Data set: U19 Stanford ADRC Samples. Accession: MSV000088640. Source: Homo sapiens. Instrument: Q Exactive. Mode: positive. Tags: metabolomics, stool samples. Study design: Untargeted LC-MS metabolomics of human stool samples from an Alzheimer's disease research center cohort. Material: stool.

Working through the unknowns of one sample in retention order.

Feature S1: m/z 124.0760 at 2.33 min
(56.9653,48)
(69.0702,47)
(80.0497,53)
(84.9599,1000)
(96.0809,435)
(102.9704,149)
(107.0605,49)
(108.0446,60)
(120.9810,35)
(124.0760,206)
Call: Composition C7H10NO+; not identified further. Much of the strong signal is not assigned to this ion.

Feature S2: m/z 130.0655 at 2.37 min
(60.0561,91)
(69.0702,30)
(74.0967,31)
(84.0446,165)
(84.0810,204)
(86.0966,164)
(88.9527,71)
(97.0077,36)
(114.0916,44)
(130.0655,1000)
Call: Best ion formula, uncertain: C9H8N+. Possibly formed in the source.

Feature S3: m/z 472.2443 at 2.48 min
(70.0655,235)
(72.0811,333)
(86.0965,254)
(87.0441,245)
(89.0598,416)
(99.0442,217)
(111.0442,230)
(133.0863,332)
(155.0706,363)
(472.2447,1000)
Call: Best ion formula, uncertain: C25H34N3O6+. Estimated probability 0.59.
Assigned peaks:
- 472.2447 C25H34N3O6+ (precursor)
- 155.0706 C8H11O3+
- 111.0442 C6H7O2+
- 99.0442 C5H7O2+
- 87.0441 C4H7O2+
- 86.0965 C5H12N+
- 72.0811 C4H10N+
- 70.0655 C4H8N+

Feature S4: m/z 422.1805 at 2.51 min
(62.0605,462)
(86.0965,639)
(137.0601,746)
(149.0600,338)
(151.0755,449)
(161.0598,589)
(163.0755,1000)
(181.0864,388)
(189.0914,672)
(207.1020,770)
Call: Best ion formula, uncertain: C21H28NO8+. Estimated probability 0.81.
Assigned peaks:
- 207.1020 C12H15O3+
- 189.0914 C12H13O2+
- 181.0864 C10H13O3+
- 163.0755 C10H11O2+
- 161.0598 C10H9O2+
- 151.0755 C9H11O2+
- 149.0600 C9H9O2+
- 137.0601 C8H9O2+
- 86.0965 C5H12N+
- 62.0605 C2H8NO+

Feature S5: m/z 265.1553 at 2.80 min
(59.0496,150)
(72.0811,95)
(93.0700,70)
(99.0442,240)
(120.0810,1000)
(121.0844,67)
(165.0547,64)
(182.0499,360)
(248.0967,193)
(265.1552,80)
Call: [M+H]+ of C14H20N2O3; a weak lead is Phenylalanylvaline, CC(C)C(NC(=O)C(N)Cc1ccccc1)C(=O)O or something close to it. Estimated probability 0.52.
Assigned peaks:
- 265.1552 C14H21N2O3+ (precursor)
- 165.0547 C9H9O3+ (loss of C5H12N2)
- 120.0810 C8H10N+ (loss of C6H11NO3)
- 99.0442 C5H7O2+ (loss of C9H14N2O)
- 93.0700 C7H9+ (loss of C7H12N2O3)
- 72.0811 C4H10N+ (loss of C10H11NO3)
- 59.0496 C3H7O+
Ranked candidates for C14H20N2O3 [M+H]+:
- Phenylalanylvaline, CC(C)C(NC(=O)C(N)Cc1ccccc1)C(=O)O, p=0.52
- CC(C)C(NC(=O)CNCc1ccccc1)C(=O)O, p=0.24
- other, p=0.24

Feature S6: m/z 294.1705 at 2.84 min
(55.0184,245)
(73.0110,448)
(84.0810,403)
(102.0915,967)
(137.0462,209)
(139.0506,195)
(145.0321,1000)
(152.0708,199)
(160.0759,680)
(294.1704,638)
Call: Best ion formula, uncertain: C16H24NO4+. Estimated probability 0.81.
Assigned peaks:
- 294.1704 C16H24NO4+ (precursor)
- 160.0759 C10H10NO+ (loss of C6H14O3)
- 152.0708 C8H10NO2+ (loss of C8H14O2)
- 102.0915 C5H12NO+ (loss of C11H12O3)
- 84.0810 C5H10N+
- 55.0184 C3H3O+

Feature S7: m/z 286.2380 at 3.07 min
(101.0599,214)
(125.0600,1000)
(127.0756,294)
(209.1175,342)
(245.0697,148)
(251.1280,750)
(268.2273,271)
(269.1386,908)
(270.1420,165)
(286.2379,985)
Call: Best ion formula, uncertain: C16H32NO3+.

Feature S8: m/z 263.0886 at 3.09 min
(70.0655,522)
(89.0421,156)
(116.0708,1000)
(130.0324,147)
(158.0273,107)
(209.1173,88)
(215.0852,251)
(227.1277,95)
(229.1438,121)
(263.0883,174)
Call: Best ion formula, uncertain: C9H15N2O7+. This spectrum alone may not be enough to confirm it. Estimated probability 0.56.
Assigned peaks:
- 263.0883 C9H15N2O7+ (precursor)
- 116.0708 C5H10NO2+ (loss of C4H5NO5)
- 70.0655 C4H8N+ (loss of C5H7NO7)

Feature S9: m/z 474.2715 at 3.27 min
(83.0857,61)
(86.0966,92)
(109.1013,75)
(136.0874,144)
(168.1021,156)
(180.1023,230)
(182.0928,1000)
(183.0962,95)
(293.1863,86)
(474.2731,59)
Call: Best ion formula, uncertain: C24H36N5O5+. Estimated probability 0.58.
Assigned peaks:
- 474.2731 C24H36N5O5+ (precursor)
- 293.1863 C16H25N2O3+ (loss of C8H11N3O2)
- 182.0928 C8H12N3O2+
- 180.1023 C10H14NO2+
- 168.1021 C9H14NO2+
- 136.0874 C7H10N3+
- 109.1013 C8H13+
- 86.0966 C5H12N+
- 83.0857 C6H11+

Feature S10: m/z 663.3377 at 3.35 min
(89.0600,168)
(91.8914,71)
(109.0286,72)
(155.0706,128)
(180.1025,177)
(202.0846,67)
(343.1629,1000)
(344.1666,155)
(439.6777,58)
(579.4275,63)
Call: C34H48N4NaO8+; most likely C17H24N2O4 as [2M+Na]+. No structure assigned. This ion alone may not settle the call. Estimated probability 0.86.
Assigned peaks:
- 202.0846 C10H13NNaO2+
- 180.1025 C10H14NO2+
- 155.0706 C8H11O3+
- 109.0286 C6H5O2+

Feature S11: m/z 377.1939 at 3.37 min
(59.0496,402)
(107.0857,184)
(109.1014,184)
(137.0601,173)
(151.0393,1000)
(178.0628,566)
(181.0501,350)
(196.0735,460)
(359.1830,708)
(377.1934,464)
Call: Best ion formula, uncertain: C19H30NaO6+. This ion alone may not settle the call. Estimated probability 0.76.
Assigned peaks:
- 377.1934 C19H30NaO6+ (precursor)
- 359.1830 C19H28NaO5+ (loss of H2O)
- 196.0735 C10H12O4+•
- 181.0501 C9H9O4+ (loss of C10H21NaO2)
- 178.0628 C10H10O3+•
- 151.0393 C8H7O3+
- 137.0601 C8H9O2+
- 109.1014 C8H13+
- 107.0857 C8H11+
- 59.0496 C3H7O+

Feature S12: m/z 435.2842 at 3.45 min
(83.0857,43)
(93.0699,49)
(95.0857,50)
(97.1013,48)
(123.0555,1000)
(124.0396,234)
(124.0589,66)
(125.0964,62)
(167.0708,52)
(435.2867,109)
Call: By mass alone: 167.0708 C9H11O3+, 125.0964 C8H13O+, 124.0396 C6H6NO2+, 123.0555 C6H7N2O+. Ranked ion formulas (unconfirmed): C24H39N2O5+ (92% of fragment height).

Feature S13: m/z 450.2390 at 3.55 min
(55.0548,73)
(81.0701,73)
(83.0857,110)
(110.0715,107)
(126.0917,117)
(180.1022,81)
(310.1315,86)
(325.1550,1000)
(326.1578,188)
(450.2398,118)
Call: Best ion formula, uncertain: C26H32N3O4+. Estimated probability 0.57.
Assigned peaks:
- 450.2398 C26H32N3O4+ (precursor)
- 325.1550 C19H21N2O3+ (loss of C7H11NO)
- 180.1022 C10H14NO2+
- 126.0917 C7H12NO+
- 110.0715 C5H8N3+
- 83.0857 C6H11+
- 81.0701 C6H9+
- 55.0548 C4H7+

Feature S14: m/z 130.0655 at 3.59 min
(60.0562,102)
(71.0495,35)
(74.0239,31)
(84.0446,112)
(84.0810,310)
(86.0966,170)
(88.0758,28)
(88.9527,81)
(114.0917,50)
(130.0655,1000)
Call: Best ion formula, uncertain: C9H8N+. Possibly formed in the source.

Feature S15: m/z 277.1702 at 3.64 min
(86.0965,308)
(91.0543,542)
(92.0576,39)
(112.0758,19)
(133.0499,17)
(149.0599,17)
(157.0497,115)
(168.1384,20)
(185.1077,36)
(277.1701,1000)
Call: Ranked ion formulas (unconfirmed): C19H21N2+ (49% of fragment height). The first would be C19H20N2 as [M+H]+. Under C19H21N2+: fragment formulas: 185.1077 C12H13N2+, 91.0543 C7H7+, 86.0965 C5H12N+.

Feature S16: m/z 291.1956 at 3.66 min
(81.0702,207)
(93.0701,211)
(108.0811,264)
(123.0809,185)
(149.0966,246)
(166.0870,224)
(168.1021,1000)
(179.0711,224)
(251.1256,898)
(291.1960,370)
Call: Best ion formula, uncertain: C18H27O3+. Estimated probability 0.89.
Assigned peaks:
- 291.1960 C18H27O3+ (precursor)
- 179.0711 C10H11O3+ (loss of C8H16)
- 149.0966 C10H13O+ (loss of C8H14O2)
- 123.0809 C8H11O+ (loss of C10H16O2)
- 93.0701 C7H9+ (loss of C11H18O3)
- 81.0702 C6H9+
Ranked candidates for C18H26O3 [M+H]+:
- oxabolone, CC12CCC3C4CCC(=O)C(O)=C4CCC3C1CCC2O, p=0.17
- Inocoterone acetate, CCC1=C2CCC3(C)C(OC(C)=O)CCC3C2CCC1=O, p=0.10
- other, p=0.73

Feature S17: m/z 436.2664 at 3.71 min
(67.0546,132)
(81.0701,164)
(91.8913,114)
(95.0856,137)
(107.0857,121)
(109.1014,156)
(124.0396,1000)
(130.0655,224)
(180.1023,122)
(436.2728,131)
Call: By mass alone: 130.0655 C9H8N+, 124.0396 C6H6NO2+, 109.1014 C8H13+, 107.0857 C8H11+, 95.0856 C7H11+, 81.0701 C6H9+, 67.0546 C5H7+.

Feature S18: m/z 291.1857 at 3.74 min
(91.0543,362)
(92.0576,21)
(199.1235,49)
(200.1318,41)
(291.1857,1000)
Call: [M]+ of C20H23N2; best candidate, uncertain: 1,3-dibenzyl-2,4,5-trimethyl-1H-imidazol-3-ium, Cc1c(C)[n+](Cc2ccccc2)c(C)n1Cc1ccccc1. Estimated probability 0.62.
Assigned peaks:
- 291.1857 C20H23N2+ (precursor)
- 200.1318 C13H16N2+•
- 199.1235 C13H15N2+ (loss of C7H8)
- 91.0543 C7H7+
Ranked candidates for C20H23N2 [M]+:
- 1,3-dibenzyl-2,4,5-trimethyl-1H-imidazol-3-ium, Cc1c(C)[n+](Cc2ccccc2)c(C)n1Cc1ccccc1, p=0.62
- other, p=0.38

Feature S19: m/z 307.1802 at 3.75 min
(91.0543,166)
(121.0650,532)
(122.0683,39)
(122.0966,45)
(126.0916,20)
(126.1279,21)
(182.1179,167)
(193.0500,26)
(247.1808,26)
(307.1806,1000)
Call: [M]+ of C20H23N2O; a weak lead is Lepidiline C, COc1cccc(C[n+]2cn(Cc3ccccc3)c(C)c2C)c1 or something close to it. Estimated probability 0.59.
Assigned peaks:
- 307.1806 C20H23N2O+ (precursor)
- 126.1279 C8H16N+ (loss of C12H7NO)
- 122.0966 C8H12N+ (loss of C12H11NO)
- 121.0650 C8H9O+ (loss of C12H14N2)
- 91.0543 C7H7+
Ranked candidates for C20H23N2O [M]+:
- Lepidiline C, COc1cccc(C[n+]2cn(Cc3ccccc3)c(C)c2C)c1, p=0.36
- other, p=0.64

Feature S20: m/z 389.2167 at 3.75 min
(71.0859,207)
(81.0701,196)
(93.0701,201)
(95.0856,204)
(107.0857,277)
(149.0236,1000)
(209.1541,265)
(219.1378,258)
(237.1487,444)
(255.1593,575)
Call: C19H33O8+; most likely C19H32O8 as [M+H]+. No structure assigned. Estimated probability 0.75.
Assigned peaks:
- 255.1593 C14H23O4+ (loss of C5H10O4)
- 237.1487 C14H21O3+ (loss of C5H12O5)
- 209.1541 C13H21O2+ (loss of C6H12O6)
- 149.0236 C8H5O3+
- 107.0857 C8H11+
- 95.0856 C7H11+
- 93.0701 C7H9+
- 81.0701 C6H9+
- 71.0859 C5H11+

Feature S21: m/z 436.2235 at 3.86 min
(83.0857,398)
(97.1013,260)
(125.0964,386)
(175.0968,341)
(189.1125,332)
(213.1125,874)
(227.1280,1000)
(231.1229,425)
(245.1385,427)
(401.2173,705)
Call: By mass alone: 125.0964 C8H13O+, 97.1013 C7H13+, 83.0857 C6H11+. Ranked ion formulas (unconfirmed): C18H40KNO6P+ (90% of fragment height).

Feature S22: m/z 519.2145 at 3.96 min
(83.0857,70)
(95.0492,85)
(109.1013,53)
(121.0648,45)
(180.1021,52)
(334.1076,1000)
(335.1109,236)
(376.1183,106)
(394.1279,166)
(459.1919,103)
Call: By mass alone: 109.1013 C8H13+, 95.0492 C6H7O+, 83.0857 C6H11+.

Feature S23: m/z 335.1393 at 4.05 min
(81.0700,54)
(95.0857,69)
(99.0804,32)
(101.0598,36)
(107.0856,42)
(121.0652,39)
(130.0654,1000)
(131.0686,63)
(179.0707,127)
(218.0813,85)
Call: Best ion formula, uncertain: C20H19N2O3+. Estimated probability 0.59.
Assigned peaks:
- 218.0813 C12H12NO3+ (loss of C8H7N)
- 179.0707 C10H11O3+ (loss of C10H8N2)
- 130.0654 C9H8N+
- 107.0856 C8H11+
- 95.0857 C7H11+
- 81.0700 C6H9+
Ranked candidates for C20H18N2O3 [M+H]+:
- Malassezialactic acid, O=C(O)C(O)Cc1c(Cc2c[nH]c3ccccc23)[nH]c2ccccc12, p=0.19
- other, p=0.81

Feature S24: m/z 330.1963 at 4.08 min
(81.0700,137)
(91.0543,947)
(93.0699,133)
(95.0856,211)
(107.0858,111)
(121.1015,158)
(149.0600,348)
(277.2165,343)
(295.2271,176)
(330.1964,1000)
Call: By mass alone: 121.1015 C9H13+, 107.0858 C8H11+, 95.0856 C7H11+, 93.0699 C7H9+, 91.0543 C7H7+, 81.0700 C6H9+.

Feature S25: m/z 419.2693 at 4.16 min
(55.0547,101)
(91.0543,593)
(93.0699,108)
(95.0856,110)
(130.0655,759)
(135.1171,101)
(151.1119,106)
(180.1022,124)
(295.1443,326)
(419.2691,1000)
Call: Ranked ion formulas (unconfirmed): C27H35N2O2+ (96% of fragment height); C19H39N4O4S+ (96% of fragment height). The first would be C27H34N2O2 as [M+H]+. Under C27H35N2O2+: main product ions: 295.1443 C18H19N2O2+, 180.1022 C10H14NO2+, 151.1119 C10H15O+, 135.1171 C10H15+, 130.0655 C9H8N+, 95.0856 C7H11+, 93.0699 C7H9+, 91.0543 C7H7+, 55.0547 C4H7+.

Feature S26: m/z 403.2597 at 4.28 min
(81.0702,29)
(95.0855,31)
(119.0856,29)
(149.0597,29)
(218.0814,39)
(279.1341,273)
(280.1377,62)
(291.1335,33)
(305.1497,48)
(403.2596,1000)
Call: Best ion formula, uncertain: C23H35N2O4+. Estimated probability 0.59.
Assigned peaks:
- 403.2596 C23H35N2O4+ (precursor)
- 305.1497 C16H21N2O4+ (loss of C7H14)
- 291.1335 C15H19N2O4+ (loss of C8H16)
- 279.1341 C14H19N2O4+ (loss of C9H16)
- 218.0814 C12H12NO3+ (loss of C11H23NO)
- 149.0597 C9H9O2+
- 119.0856 C9H11+
- 95.0855 C7H11+
- 81.0702 C6H9+

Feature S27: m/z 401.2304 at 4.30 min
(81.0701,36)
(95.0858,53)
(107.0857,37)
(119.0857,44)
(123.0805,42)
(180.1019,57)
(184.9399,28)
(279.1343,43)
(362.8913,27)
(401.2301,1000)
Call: Best ion formula, uncertain: C22H34NaO5+. This spectrum alone may not be enough to confirm it. Estimated probability 0.57.
Assigned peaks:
- 401.2301 C22H34NaO5+ (precursor)
- 123.0805 C8H11O+
- 119.0857 C9H11+
- 107.0857 C8H11+
- 95.0858 C7H11+
- 81.0701 C6H9+

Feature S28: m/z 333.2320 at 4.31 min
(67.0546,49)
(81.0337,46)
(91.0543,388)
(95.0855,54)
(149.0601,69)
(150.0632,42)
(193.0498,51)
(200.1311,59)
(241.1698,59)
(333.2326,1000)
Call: By mass alone: 95.0855 C7H11+, 91.0543 C7H7+, 81.0337 C5H5O+, 67.0546 C5H7+.

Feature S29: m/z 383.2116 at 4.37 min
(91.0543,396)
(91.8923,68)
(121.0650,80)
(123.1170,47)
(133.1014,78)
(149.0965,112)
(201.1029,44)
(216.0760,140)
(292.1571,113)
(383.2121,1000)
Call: By mass alone: 149.0965 C10H13O+, 133.1014 C10H13+, 123.1170 C9H15+, 121.0650 C8H9O+, 91.0543 C7H7+.

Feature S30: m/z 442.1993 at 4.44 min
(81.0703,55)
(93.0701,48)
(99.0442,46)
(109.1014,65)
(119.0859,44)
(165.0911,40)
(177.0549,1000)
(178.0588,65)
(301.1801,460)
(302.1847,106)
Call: Precursor loses C2H8NO4P to 301.1801. By mass alone: 109.1014 C8H13+, 81.0703 C6H9+.

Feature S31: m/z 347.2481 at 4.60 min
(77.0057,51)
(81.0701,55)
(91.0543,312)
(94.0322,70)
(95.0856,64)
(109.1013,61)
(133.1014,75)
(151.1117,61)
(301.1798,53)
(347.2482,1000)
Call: By mass alone: 133.1014 C10H13+, 109.1013 C8H13+, 95.0856 C7H11+, 91.0543 C7H7+, 81.0701 C6H9+. Ranked ion formulas (unconfirmed): C16H35N4O2S+ (78% of fragment height); C24H31N2+ (54% of fragment height).

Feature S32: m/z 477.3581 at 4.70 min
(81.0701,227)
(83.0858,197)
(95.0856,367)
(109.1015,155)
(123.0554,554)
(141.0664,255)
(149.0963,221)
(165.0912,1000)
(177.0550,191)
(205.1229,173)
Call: Best ion formula, uncertain: C29H49O5+. Estimated probability 0.73.
Assigned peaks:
- 205.1229 C13H17O2+
- 177.0550 C10H9O3+
- 165.0912 C10H13O2+
- 149.0963 C10H13O+
- 109.1015 C8H13+
- 95.0856 C7H11+
- 83.0858 C6H11+
- 81.0701 C6H9+

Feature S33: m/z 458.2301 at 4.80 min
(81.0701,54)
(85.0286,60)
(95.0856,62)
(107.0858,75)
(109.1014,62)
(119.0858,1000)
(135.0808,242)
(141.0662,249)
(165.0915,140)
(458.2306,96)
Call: C27H33NNaO4+; most likely C27H33NO4 as [M+Na]+. No structure assigned. Class: Isoindoles and derivatives. This ion alone may not settle the call. Estimated probability 0.81.
Assigned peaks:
- 458.2306 C27H33NNaO4+ (precursor)
- 165.0915 C10H13O2+
- 135.0808 C9H11O+
- 119.0858 C9H11+
- 109.1014 C8H13+
- 107.0858 C8H11+
- 95.0856 C7H11+
- 85.0286 C4H5O2+
- 81.0701 C6H9+

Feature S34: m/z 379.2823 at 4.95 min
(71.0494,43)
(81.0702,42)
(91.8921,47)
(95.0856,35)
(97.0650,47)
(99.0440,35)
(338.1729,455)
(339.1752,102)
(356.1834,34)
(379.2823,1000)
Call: By mass alone: 99.0440 C5H7O2+, 97.0650 C6H9O+, 95.0856 C7H11+, 81.0702 C6H9+, 71.0494 C4H7O+.
